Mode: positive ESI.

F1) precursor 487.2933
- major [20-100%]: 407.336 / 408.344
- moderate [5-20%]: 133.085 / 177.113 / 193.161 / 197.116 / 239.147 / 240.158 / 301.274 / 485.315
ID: Ion formula probably C30H44ClO3+. A better scan would help confirm this. Much of the strong signal is not assigned to this ion. Elutes at 362 s.

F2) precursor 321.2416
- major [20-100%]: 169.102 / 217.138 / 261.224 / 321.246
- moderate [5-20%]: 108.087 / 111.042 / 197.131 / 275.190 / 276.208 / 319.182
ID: Unassigned. Elutes at 361 s.

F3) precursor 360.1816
- major [20-100%]: 163.075 [C10H11O2+ loss of C10H15NO3]
- moderate [5-20%]: 105.034 [C7H5O+] / 164.079
ID: Tentatively Di(propylene glycol) dibenzoate, CC(COCC(C)OC(=O)c1ccccc1)OC(=O)c1ccccc1 (C20H22O5, [M+NH4]+). Class: Benzene and substituted derivatives. Elutes at 371 s.
Candidates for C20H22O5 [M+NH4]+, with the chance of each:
  Di(propylene glycol) dibenzoate, CC(COCC(C)OC(=O)c1ccccc1)OC(=O)c1ccccc1, p=63%
  2-(2-benzoyloxypropoxy)propyl benzoate, CC(COC(=O)c1ccccc1)OCC(C)OC(=O)c1ccccc1, p=14%
  2-(1-benzoyloxypropan-2-yloxy)propyl benzoate, CC(COC(=O)c1ccccc1)OC(C)COC(=O)c1ccccc1, p=6%
  3-(3-benzoyloxypropoxy)propyl benzoate, O=C(OCCCOCCCOC(=O)c1ccccc1)c1ccccc1, p=4%
  none of these, p=13%

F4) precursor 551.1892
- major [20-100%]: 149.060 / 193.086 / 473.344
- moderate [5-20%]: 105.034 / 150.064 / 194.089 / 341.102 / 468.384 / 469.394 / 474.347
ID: Composition C30H31O10+; not identified further. A better scan would help confirm this. Much of the strong signal is not assigned to this ion. Elutes at 364 s.

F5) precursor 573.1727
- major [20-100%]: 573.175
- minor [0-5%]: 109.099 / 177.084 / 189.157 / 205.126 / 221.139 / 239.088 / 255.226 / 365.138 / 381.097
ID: Composition C30H30NaO10+; not identified further. This ion alone may not settle the call. Elutes at 365 s.

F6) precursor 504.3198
- major [20-100%]: 133.086 [C6H13O3+] / 407.338 [C22H47O6+ loss of H3NO3S] / 424.359
- moderate [5-20%]: 207.142 [C10H23O2S+] / 227.130 / 239.149 [C10H23O6+] / 363.313 [C20H43O5+ loss of C2H7NO4S] / 408.340 / 425.365 / 502.315
ID: [M+NH4]+ of C22H46O9S; a weak lead is C12-alkyl-5-ethoxy-sulfate, CCCCCCCCCCCCOCCOCCOCCOCCOCCOS(=O)(=O)O or something close to it. A better scan would help confirm this. Elutes at 362 s.
Candidates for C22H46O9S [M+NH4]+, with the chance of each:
  C12-alkyl-5-ethoxy-sulfate, CCCCCCCCCCCCOCCOCCOCCOCCOCCOS(=O)(=O)O, p=57%
  none of these, p=43%

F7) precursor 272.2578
- major [20-100%]: 240.232 [C15H30NO+ loss of CH4O] / 272.258 [C16H34NO2+ (precursor)]
- moderate [5-20%]: 90.094 / 241.237
- minor [0-5%]: 135.121 / 171.139 [C10H19O2+ loss of C6H15N] / 217.203
ID: Composition C16H34NO2+; not identified further. A better scan would help confirm this. Elutes at 367 s.
Candidates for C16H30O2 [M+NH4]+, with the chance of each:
  5-Dodecyldihydro-2(3H)-furanone, CCCCCCCCCCCCC1CCC(=O)O1, p=18%
  5-hexadecanolide, CCCCCCCCCCCC1CCCC(=O)O1, p=3%
  none of these, p=79%

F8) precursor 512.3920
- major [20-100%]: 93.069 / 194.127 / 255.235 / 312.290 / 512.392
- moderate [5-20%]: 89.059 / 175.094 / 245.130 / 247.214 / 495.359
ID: Ion formula probably C29H54NO6+. A better scan would help confirm this. Elutes at 374 s.

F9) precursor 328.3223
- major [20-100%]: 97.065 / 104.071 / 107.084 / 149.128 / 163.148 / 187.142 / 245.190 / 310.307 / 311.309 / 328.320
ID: Composition C20H42NO2+; not identified further. A better scan would help confirm this. Elutes at 372 s.

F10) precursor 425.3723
- major [20-100%]: 322.310 [C21H40NO+ loss of C4H9NO2] / 323.315 / 425.373 [C25H49N2O3+ (precursor)]
- minor [0-5%]: 324.317
ID: [M+H]+ of C25H48N2O3; a weak lead is CCCCCCCCC=CCCCCCCCC(=O)NCCC[N+](C)(C)CC(=O)[O-] or something close to it. Elutes at 361 s.
Candidates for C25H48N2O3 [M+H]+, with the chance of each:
  CCCCCCCCC=CCCCCCCCC(=O)NCCC[N+](C)(C)CC(=O)[O-], p=67%
  none of these, p=33%

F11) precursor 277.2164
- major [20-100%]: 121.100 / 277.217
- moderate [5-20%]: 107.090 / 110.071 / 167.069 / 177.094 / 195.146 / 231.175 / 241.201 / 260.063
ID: Ion formula probably C18H29O2+. Elutes at 373 s.

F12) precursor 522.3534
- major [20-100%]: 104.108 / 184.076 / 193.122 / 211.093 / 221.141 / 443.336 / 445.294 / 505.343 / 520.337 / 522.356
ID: Ion formula probably C26H53NO7P+. Elutes at 363 s.

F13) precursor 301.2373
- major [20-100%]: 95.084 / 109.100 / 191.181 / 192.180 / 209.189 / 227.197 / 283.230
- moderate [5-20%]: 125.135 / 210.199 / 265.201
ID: Composition C17H33O4+; not identified further. A better scan would help confirm this. Elutes at 366 s.

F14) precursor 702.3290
- major [20-100%]: 163.075 [C10H11O2+] / 343.154 [C20H23O5+] / 365.136 [C22H21O5+]
- moderate [5-20%]: 164.078 / 344.158 / 360.183 [C20H26NO5+] / 605.423
- minor [0-5%]: 105.033 / 361.237
ID: [2M+NH4]+ of C20H22O5; a weak lead is Di(propylene glycol) dibenzoate, CC(COCC(C)OC(=O)c1ccccc1)OC(=O)c1ccccc1 or something close to it. This ion alone may not settle the call. Elutes at 371 s.

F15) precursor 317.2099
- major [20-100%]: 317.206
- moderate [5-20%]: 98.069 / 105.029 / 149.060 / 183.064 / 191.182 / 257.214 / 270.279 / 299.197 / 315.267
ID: Ion formula probably C18H30NaO3+. This ion alone may not settle the call. Elutes at 373 s.

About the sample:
Source: Homo sapiens
Mass spectrometer: maXis
Preparation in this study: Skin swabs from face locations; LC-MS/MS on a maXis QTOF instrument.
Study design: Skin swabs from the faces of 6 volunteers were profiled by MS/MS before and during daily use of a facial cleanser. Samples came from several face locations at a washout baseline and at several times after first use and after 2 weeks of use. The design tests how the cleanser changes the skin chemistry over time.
Treatment: Colgate facial cleanser
Material: facial skin swab
Time: day 1, 4 hours after first use
Title: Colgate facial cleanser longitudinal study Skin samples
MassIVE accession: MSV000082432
